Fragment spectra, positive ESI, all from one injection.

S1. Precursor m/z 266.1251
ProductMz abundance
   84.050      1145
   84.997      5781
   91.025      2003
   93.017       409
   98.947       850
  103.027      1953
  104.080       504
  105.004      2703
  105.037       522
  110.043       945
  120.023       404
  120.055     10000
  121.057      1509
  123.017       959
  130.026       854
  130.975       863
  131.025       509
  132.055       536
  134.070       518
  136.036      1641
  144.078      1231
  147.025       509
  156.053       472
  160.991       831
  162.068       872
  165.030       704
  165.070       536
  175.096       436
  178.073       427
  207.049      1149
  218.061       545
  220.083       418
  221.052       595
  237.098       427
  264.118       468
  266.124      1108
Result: By mass alone: 132.055 C7H6N3+, 120.055 C6H6N3+. RT 84 s.

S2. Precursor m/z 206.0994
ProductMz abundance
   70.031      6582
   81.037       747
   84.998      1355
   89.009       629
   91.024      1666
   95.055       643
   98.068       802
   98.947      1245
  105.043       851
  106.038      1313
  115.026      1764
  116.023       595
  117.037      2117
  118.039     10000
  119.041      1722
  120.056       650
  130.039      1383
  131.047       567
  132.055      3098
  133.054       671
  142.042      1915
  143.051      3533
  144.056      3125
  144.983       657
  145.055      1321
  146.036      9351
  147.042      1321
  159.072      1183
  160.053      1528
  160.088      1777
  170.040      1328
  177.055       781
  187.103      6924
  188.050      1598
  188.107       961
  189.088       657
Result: Not annotated. RT 86 s.

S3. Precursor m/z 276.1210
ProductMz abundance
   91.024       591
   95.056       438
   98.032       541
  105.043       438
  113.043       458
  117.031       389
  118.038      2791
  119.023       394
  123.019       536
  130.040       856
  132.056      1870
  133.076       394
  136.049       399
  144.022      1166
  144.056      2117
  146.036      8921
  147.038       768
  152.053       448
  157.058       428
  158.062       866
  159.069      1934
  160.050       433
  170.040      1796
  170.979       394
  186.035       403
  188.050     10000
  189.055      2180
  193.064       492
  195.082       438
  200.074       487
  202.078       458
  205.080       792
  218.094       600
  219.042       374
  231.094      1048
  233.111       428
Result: By mass alone: 130.040 C7H4N3+. RT 105 s.

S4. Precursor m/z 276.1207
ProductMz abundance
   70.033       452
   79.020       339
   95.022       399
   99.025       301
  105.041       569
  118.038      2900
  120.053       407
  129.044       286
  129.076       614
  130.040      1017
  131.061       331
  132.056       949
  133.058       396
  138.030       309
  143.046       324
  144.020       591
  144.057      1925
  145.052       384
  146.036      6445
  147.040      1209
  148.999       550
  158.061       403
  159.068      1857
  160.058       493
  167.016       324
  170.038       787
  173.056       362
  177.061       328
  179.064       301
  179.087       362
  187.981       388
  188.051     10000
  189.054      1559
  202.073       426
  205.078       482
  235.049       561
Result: By mass alone: 132.056 C7H6N3+, 130.040 C7H4N3+. RT 106 s.

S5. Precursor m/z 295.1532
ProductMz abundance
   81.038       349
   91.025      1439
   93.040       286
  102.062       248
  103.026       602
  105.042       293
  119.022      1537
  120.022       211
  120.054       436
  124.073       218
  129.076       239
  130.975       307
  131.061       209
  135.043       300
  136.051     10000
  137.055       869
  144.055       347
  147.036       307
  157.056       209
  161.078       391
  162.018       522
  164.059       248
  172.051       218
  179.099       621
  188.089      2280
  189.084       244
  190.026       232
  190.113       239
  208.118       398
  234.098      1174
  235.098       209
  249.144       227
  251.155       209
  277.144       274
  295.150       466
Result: Not annotated. RT 120 s.

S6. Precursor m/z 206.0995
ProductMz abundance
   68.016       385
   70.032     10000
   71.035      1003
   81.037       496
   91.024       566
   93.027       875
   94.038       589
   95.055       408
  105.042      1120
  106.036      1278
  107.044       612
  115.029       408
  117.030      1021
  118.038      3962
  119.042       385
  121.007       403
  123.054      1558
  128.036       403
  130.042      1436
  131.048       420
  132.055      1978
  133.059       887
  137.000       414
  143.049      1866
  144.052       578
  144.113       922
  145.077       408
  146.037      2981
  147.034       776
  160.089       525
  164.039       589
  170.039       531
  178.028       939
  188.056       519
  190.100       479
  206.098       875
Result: No annotation. RT 123 s.

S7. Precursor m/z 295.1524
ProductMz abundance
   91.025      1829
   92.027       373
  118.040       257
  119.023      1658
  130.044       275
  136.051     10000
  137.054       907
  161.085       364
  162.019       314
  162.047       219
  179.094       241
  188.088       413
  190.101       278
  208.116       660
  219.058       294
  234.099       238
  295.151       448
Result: Unknown. RT 123 s.

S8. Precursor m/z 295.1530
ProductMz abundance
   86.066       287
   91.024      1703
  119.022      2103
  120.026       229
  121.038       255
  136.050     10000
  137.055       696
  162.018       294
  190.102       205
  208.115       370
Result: Unknown. RT 129 s.

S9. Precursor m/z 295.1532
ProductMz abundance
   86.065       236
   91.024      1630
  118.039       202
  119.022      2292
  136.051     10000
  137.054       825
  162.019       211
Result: Not annotated. RT 132 s.

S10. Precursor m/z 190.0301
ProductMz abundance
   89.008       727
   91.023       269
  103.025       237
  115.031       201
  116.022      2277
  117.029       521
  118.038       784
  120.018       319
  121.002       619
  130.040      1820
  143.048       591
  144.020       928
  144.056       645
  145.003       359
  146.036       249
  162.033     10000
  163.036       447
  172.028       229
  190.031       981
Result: Reads as calcium adduct ion (CaC6H13NOCl+). Estimated probability 0.62. RT 138 s.

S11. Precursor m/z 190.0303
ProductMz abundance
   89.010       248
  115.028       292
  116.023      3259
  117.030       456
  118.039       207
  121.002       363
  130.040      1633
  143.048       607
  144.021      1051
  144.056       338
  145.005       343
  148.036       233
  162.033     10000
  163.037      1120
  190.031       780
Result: Reads as calcium adduct ion (CaC6H13NOCl+). Estimated probability 0.62. RT 139 s.

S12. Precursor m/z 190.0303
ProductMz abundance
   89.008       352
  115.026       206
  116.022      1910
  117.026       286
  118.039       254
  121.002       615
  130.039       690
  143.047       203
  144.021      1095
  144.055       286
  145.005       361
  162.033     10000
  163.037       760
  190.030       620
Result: Reads as calcium adduct ion (CaC6H13NOCl+). Estimated probability 0.62. RT 142 s.

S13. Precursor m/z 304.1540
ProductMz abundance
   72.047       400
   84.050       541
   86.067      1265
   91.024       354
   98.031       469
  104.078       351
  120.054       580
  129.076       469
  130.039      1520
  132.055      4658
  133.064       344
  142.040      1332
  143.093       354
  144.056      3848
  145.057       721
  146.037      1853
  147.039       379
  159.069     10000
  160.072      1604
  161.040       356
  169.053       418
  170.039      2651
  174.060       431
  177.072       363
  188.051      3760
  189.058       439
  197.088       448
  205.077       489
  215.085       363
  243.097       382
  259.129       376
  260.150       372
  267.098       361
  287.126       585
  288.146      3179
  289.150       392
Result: By mass alone: 132.055 C7H6N3+, 130.039 C7H4N3+. RT 146 s.

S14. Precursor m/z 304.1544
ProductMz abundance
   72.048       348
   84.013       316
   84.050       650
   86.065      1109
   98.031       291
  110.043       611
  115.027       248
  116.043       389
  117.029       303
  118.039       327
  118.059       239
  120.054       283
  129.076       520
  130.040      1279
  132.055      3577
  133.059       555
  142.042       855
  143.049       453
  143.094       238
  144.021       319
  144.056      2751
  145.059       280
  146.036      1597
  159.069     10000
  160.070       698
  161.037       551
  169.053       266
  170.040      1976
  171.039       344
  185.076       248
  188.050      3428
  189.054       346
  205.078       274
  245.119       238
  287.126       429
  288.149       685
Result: By mass alone: 132.055 C7H6N3+, 130.040 C7H4N3+. RT 147 s.

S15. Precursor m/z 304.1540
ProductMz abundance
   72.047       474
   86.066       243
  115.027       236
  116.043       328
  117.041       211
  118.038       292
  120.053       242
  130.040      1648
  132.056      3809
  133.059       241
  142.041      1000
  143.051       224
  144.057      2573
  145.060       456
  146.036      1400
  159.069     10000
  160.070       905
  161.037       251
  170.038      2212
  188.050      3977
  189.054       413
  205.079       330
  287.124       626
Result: By mass alone: 132.056 C7H6N3+, 130.040 C7H4N3+. RT 149 s.

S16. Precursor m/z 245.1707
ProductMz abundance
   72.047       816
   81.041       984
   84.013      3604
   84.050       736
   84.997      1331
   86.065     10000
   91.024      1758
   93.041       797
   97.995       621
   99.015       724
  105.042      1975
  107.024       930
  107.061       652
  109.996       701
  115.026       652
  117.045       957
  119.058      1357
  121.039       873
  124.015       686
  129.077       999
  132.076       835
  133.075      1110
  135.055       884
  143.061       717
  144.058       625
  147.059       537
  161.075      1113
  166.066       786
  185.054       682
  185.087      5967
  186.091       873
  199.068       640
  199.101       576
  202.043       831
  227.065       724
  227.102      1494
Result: Unknown. RT 149 s.

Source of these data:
Source: Agaricus subrutilescens
Instrument: impact HD
Setting: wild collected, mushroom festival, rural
Extract: methanol
Material: mushroom fruiting body tissue
Project: Mount Pisgah Mushrooms 2019 Samples
Accession: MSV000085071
